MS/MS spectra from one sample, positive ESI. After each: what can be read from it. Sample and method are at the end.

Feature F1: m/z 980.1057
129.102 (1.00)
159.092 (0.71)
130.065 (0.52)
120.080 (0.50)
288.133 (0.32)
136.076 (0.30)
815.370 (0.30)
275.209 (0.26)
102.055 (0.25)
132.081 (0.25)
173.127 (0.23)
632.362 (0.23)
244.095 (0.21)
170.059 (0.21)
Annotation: Fragments with one fitting formula: 136.076 C8H10NO+, 132.081 C9H10N+, 130.065 C9H8N+, 102.055 C4H8NO2+. No confident formula. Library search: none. Observed at 17.6 min.

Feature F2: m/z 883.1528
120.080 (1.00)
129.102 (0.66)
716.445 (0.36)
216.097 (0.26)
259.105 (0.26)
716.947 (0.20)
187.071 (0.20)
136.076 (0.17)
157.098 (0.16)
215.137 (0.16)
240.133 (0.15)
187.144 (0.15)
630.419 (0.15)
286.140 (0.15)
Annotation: No confident formula. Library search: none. Observed at 9.7 min.

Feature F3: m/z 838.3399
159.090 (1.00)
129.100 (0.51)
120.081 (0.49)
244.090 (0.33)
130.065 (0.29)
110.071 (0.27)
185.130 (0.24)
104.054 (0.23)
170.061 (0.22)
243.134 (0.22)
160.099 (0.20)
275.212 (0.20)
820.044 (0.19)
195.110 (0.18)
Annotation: Fragments with one fitting formula: 130.065 C9H8N+. No confident formula. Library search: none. Observed at 17.6 min.

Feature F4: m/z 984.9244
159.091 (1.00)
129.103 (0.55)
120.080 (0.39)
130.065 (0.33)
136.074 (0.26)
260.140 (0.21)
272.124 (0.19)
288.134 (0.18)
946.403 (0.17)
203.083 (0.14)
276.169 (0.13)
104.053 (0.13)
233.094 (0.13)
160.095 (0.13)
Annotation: Fragments with one fitting formula: 130.065 C9H8N+. No confident formula. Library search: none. Observed at 13.6 min.

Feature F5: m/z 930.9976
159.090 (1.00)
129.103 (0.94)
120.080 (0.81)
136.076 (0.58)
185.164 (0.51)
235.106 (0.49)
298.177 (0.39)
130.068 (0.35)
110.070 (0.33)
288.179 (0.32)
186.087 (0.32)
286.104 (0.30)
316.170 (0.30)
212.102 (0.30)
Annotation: Fragments with one fitting formula: 136.076 C8H10NO+. No confident formula. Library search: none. Observed at 13.7 min.

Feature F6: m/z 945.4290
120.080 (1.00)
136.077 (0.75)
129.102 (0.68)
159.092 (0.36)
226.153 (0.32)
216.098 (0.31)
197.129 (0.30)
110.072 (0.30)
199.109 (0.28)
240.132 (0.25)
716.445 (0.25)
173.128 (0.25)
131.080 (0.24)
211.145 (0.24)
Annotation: Fragments with one fitting formula: 131.080 C5H11N2O2+. No confident formula. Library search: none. Observed at 9.8 min.

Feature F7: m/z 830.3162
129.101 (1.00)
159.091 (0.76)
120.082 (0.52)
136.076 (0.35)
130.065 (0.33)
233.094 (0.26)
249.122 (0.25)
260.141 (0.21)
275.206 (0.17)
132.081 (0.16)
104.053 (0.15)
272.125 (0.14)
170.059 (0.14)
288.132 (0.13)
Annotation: Ion formula probably C41H48N7O10S+. Observed at 13.6 min.
Assigned peaks: 104.053 C4H10NS+; 130.065 C9H8N+; 132.081 C9H10N+; 136.076 C8H10NO+; 249.122 C13H17N2O3+; 275.206 C12H27N4O3+

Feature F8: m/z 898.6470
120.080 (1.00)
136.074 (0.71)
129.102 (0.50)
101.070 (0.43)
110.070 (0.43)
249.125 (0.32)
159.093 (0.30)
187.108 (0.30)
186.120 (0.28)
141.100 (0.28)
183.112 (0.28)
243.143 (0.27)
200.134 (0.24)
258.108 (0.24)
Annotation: Fragments with one fitting formula: 101.070 C4H9N2O+. No confident formula. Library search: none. Observed at 9.8 min.

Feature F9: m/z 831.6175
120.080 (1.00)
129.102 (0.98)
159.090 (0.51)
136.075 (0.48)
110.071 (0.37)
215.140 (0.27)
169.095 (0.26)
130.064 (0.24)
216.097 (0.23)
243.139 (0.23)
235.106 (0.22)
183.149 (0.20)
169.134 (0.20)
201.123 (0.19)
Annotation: Fragments with one fitting formula: 169.134 C9H17N2O+. No confident formula. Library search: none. Observed at 9.8 min.

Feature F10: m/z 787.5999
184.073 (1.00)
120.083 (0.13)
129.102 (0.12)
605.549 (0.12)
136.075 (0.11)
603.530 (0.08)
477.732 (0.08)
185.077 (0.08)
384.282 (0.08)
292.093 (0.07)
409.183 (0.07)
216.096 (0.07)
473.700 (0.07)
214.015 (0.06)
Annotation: Ion formula probably C44H85NO8P+. The selected precursor is its M+1 isotope peak. Observed at 10.3 min.

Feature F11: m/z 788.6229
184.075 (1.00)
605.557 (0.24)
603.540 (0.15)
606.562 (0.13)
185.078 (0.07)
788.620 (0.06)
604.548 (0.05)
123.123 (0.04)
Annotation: Likely formula C44H86NO8P ([M+H]+, ion C44H87NO8P+). Class: Glycerophospholipids. Observed at 14.7 min.
Assigned peaks: 184.075 C12H10NO+; 605.557 C36H78O4P+; 606.562 C42H72NO+

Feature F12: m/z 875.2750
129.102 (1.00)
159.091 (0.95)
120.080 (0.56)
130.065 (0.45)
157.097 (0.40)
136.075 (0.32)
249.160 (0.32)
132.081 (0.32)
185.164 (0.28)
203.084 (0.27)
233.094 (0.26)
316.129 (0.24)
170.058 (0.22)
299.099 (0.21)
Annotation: Fragments with one fitting formula: 132.081 C9H10N+, 130.065 C9H8N+. No confident formula. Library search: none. Observed at 17.6 min.

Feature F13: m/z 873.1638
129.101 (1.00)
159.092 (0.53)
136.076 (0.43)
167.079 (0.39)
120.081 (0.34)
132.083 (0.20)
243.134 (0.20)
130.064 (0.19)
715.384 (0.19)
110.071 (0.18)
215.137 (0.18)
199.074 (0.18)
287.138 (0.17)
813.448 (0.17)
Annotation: Fragments with one fitting formula: 136.076 C8H10NO+. No confident formula. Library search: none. Observed at 9.7 min.

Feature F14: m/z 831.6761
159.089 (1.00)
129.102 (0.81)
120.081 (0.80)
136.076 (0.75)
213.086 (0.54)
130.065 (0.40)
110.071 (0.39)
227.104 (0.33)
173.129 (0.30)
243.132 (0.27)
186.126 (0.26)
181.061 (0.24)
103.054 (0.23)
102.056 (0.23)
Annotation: Fragments with one fitting formula: 130.065 C9H8N+, 103.054 C8H7+, 102.056 C4H8NO2+. No confident formula. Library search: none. Observed at 13.8 min.

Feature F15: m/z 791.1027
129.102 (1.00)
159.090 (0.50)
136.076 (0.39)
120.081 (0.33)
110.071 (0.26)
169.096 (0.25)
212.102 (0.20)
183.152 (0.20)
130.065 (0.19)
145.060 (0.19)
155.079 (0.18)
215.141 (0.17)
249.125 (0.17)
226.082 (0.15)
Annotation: Fragments with one fitting formula: 136.076 C8H10NO+, 130.065 C9H8N+. No confident formula. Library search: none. Observed at 17.7 min.

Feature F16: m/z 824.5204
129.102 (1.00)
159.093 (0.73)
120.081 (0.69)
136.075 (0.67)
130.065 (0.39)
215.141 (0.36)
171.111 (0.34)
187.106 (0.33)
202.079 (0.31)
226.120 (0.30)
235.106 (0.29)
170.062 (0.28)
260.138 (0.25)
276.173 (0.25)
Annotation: Fragments with one fitting formula: 130.065 C9H8N+. No confident formula. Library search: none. Observed at 9.9 min.

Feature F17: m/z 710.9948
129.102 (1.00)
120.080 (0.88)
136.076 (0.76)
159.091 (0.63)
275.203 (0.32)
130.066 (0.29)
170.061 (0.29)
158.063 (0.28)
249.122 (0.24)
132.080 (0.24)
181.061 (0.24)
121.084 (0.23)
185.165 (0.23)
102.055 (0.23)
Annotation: Fragments with one fitting formula: 136.076 C8H10NO+, 132.080 C9H10N+, 130.066 C9H8N+, 102.055 C4H8NO2+. No confident formula. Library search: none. Observed at 17.6 min.

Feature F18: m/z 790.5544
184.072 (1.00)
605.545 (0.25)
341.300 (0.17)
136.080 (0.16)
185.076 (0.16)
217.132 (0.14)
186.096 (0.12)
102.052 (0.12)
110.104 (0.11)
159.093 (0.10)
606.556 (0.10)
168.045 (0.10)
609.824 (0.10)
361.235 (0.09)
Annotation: Ion formula probably C42H81NO10P+. Observed at 14.2 min.
Assigned peaks: 168.045 C11H6NO+; 184.072 C5H15NO4P+; 361.235 C22H33O4+; 606.556 C35H77NO4P+

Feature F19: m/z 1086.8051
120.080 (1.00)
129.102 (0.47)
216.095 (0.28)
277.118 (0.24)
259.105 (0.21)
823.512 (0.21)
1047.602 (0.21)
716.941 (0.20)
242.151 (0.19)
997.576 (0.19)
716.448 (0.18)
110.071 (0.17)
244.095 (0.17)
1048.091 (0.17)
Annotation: No confident formula. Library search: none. Observed at 13.7 min.

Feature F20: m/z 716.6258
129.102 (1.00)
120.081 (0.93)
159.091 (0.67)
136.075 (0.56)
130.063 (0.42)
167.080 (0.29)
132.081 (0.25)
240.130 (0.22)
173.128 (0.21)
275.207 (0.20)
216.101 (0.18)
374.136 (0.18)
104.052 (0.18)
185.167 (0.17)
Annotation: Fragments with one fitting formula: 132.081 C9H10N+. No confident formula. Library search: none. Observed at 13.6 min.

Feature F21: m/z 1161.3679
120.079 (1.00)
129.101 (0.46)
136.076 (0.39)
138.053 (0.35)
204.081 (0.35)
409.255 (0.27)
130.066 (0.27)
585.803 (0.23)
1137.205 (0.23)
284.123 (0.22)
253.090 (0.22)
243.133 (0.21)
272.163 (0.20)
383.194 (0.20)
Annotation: Fragments with one fitting formula: 136.076 C8H10NO+. No confident formula. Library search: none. Observed at 13.7 min.

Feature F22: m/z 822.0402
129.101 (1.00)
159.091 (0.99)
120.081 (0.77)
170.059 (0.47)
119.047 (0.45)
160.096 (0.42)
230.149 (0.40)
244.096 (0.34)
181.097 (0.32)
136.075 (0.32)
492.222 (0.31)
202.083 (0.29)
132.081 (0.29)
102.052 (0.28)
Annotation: Fragments with one fitting formula: 132.081 C9H10N+. No confident formula. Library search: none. Observed at 9.9 min.

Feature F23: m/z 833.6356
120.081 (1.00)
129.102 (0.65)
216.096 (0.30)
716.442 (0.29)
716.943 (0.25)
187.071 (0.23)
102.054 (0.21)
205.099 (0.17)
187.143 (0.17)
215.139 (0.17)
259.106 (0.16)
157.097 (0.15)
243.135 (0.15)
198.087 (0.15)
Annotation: Fragments with one fitting formula: 102.054 C4H8NO2+. No confident formula. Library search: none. Observed at 13.7 min.

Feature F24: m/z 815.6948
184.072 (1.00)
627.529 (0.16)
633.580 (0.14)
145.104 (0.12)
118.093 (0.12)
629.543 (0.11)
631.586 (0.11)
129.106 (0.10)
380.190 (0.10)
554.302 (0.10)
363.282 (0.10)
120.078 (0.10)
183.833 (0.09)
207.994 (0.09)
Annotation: Tentatively the lipid SM 42:1;O2 (C47H95N2O6P, [M+H]+). Observed at 11.5 min.
Assigned peaks: 184.072 C5H15NO4P+

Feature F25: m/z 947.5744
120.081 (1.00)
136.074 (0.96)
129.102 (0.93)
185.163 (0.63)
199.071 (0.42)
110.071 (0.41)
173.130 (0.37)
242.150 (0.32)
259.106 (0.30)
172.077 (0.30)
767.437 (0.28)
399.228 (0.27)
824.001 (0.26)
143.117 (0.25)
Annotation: No confident formula. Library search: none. Observed at 9.7 min.

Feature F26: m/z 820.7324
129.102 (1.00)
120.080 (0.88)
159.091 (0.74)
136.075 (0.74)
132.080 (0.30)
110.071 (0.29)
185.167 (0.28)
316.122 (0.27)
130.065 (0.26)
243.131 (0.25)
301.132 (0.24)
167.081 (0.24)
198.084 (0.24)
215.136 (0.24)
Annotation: Fragments with one fitting formula: 132.080 C9H10N+, 130.065 C9H8N+. No confident formula. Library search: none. Observed at 13.7 min.

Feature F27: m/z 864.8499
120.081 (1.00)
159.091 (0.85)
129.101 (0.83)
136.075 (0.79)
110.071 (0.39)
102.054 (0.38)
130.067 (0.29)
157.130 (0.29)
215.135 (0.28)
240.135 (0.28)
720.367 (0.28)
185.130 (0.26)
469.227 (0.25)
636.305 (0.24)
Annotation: Fragments with one fitting formula: 102.054 C4H8NO2+. No confident formula. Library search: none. Observed at 13.8 min.

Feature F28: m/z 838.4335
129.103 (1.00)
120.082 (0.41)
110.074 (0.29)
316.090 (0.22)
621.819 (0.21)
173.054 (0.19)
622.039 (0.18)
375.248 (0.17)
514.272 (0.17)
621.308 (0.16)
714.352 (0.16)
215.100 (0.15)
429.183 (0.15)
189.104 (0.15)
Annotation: No confident formula. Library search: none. Observed at 17.6 min.

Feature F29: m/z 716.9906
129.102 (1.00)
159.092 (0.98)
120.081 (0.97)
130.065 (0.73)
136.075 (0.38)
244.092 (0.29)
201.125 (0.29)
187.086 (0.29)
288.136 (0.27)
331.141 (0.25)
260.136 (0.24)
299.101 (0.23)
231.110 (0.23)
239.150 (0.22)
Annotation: Fragments with one fitting formula: 130.065 C9H8N+. No confident formula. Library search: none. Observed at 13.6 min.

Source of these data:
Instrument: maXis
This injection: method: aqueous extract, maXis; run type: blank
Data set: Human dataset
